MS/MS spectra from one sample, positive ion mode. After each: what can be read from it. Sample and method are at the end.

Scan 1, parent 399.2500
55.0547 (6) = C4H7+; 55.9109 (5); 57.0704 (56) = C4H9+; 64.9778 (16); 73.0288 (12) = C3H5O2+; 83.0856 (26) = C6H11+; 87.9771 (9); 89.0598 (8) = C4H9O2+
90.9765 (14); 98.9841 (10) = H4O4P+; 101.0961 (16) = C6H13O+; 117.1463 (6); 118.0270 (6); 133.0867 (8) = C6H13O3+; 138.9237 (7); 143.0104 (9) = C2H8O5P+
147.0139 (13); 162.9981 (100); 168.1037 (7); 184.8895 (9); 199.0722 (58) = C6H16O5P+; 230.9834 (8); 299.1611 (30) = C12H28O6P+; 328.8838 (8)
380.3201 (7); 382.6513 (7)
Which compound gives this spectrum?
Best ion formula, uncertain: C18H40O7P+. Confidence 0.81. It comes off at 6.8 min.

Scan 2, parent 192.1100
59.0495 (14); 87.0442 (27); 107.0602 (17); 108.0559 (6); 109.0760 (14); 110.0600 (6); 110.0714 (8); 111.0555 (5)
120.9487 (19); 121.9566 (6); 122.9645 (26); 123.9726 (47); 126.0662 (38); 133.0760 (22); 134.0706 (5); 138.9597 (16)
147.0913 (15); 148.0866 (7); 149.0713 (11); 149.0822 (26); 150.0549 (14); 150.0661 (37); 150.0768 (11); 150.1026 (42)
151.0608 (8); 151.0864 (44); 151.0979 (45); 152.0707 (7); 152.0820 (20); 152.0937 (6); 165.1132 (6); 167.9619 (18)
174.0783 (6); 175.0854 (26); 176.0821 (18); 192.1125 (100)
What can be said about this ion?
Low-mass fragments fit 111.0555 C5H7N2O+, 109.0760 C6H9N2+, 59.0495 C3H7O+. No formula scored well. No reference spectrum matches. It comes off at 6.3 min.

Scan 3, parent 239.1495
52.9727 (4); 53.9527 (4); 55.0547 (4); 57.0703 (4) = C4H9+; 60.0449 (8); 62.9821 (19); 69.0702 (7) = C5H9+; 73.0287 (45) = C3H5O2+
83.0851 (7) = C6H11+; 87.0443 (6) = C4H7O2+; 89.0598 (100) = C4H9O2+; 90.8963 (5); 90.9767 (19); 97.1012 (10) = C7H13+; 111.0910 (4); 111.1165 (6) = C8H15+
133.0858 (40) = C6H13O3+; 163.0753 (8); 170.0299 (12); 170.9635 (6); 180.0382 (9); 188.0635 (5); 195.1233 (46) = C8H19O5+; 198.2213 (11)
Identity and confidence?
[M+H]+ of C10H22O6, probably pentaethylene glycol, OCCOCCOCCOCCOCCO. Confidence 0.82. It comes off at 7.1 min.
Ranked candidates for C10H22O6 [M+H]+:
- pentaethylene glycol, OCCOCCOCCOCCOCCO (82%)
- not listed (18%)

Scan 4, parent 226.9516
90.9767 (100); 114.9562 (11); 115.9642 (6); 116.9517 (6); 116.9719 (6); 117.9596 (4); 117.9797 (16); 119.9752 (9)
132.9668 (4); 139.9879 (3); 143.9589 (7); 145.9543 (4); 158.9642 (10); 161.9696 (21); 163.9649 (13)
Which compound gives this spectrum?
Reads as inorganic or metal-containing ion. Confidence 0.80. It comes off at 7.7 min.

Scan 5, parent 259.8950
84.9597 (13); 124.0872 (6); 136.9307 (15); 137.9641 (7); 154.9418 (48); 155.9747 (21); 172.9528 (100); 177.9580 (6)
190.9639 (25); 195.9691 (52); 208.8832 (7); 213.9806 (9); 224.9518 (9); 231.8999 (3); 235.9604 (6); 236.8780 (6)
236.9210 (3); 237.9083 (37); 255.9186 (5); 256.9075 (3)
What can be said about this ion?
Reads as inorganic or metal-containing ion. Confidence 0.80. It comes off at 7.8 min.

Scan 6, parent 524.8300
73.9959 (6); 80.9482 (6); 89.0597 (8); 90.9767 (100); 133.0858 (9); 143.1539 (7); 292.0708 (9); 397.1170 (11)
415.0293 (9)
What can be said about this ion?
Reads as inorganic or metal-containing ion. This scan alone may not settle the call. Confidence 0.60. It comes off at 7.7 min.

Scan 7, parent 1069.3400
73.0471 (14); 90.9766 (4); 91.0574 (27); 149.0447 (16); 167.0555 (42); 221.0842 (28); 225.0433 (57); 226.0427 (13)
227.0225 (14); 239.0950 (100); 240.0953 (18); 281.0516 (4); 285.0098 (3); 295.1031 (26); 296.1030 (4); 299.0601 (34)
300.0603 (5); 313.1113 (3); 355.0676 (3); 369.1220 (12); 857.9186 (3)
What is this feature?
Reads as siloxane background ion. Confidence 0.95. It comes off at 7.5 min.

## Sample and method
Source: Homo sapiens
Instrument: Q Exactive
Method: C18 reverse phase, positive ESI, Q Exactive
Extract: ethanol-water (9:1)
Time: day 1
Material: oral cavity swab
